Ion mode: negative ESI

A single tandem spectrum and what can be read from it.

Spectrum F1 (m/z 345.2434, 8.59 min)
59.0139: 999 = C2H3O2-
101.0244: 69 = C4H5O3-
108.9702: 24
115.0401: 33
167.9623: 28
207.8138: 28
242.1483: 28
345.2440: 562 = precursor
C22H33O3-; most likely C22H34O3 as [M-H]-. No structure assigned. Estimated probability 0.86.
